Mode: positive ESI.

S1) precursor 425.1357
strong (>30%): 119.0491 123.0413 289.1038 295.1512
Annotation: Ion formula probably C22H26KO6+. Another ion of the same compound would help confirm this. It comes off at 765 s.

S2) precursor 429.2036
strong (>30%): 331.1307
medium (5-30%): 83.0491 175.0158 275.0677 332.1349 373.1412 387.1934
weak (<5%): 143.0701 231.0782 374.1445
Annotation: Formula candidates: C21H34O7P+ (87% of fragment height); C26H30NaO4+ (87% of fragment height). Top candidate: [M+H]+ of C21H33O7P. Assuming C21H34O7P+: main product ions: 387.1934 C19H32O6P+, 373.1412 C17H26O7P+, 331.1307 C15H24O6P+, 275.0677 C11H16O6P+, 175.0158 C6H8O4P+, 83.0491 C5H7O+. Neutral losses: C2H2O to 387.1934, C4H8 to 373.1412. It comes off at 908 s.

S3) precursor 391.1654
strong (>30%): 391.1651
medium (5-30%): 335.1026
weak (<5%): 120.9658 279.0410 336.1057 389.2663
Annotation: Formula candidates: C23H23N2O4+ (58% of fragment height). Neutral losses: C4H8 to 335.1026. It comes off at 970 s.

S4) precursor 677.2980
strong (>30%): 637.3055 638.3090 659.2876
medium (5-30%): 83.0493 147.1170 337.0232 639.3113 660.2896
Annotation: Formula candidates: C36H46NaO11+ (86% of fragment height). Neutral losses: H2O to 659.2876. Low-mass fragments fit 147.1170 C11H15+. It comes off at 1197 s.

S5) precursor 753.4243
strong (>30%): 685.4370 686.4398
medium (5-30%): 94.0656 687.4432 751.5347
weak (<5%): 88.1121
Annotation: Formula candidates: C45H61N4O2S2+ (85% of fragment height). Low-mass fragments fit 94.0656 C6H8N+. It comes off at 1459 s.

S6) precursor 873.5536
strong (>30%): 595.2564 [C34H35N4O6+] 596.2592
medium (5-30%): 435.2196 461.1976 462.2055 463.2122 535.2333 [C32H31N4O4+] 597.2634 871.5692 873.5544 [C54H73N4O6+ precursor]
Annotation: Ion formula probably C54H73N4O6+. It comes off at 1624 s.
Structure candidates for C54H72N4O6 [M+H]+, most likely first: CCC1=C(C)C2=NC1=CC1=NC3=C(C4=NC(=CC5=NC(=C2)C(C)=C5C)C(C)C4CCC(=O)OCC=C(C)CCCC(C)CCCC(C)CCCC(C)C)C(O)(C(=O)OC)C(=O)C3=C1C, p=0.24; CCC1=C(C)c2cc3[nH]c(cc4nc(c5c6[nH]c(cc1n2)c(C)c6C(=O)C5C(=O)OC)C(CCC(=O)OCC=C(C)CCCC(C)CCCC(C)CCCC(C)C)C4C)c(C)c3C=O, p=0.23; C=CC1=C(C)C2=NC1=CC1=NC(=CC3=C(C)C4=C(O)C(O)(C(=O)OC)C(=C5NC(=C2)CC5CCC(=O)OCC=C(C)CCCC(C)CCCC(C)CCCC(C)C)C4=N3)C(CC)=C1C, p=0.07; something else, p=0.46

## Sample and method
Source: Pseudo-nitzschia multistriata
Instrument: Bruker Daltonics maXis series
Medium: artificial sea water
Material: cell pellet endo-metabolites
Study: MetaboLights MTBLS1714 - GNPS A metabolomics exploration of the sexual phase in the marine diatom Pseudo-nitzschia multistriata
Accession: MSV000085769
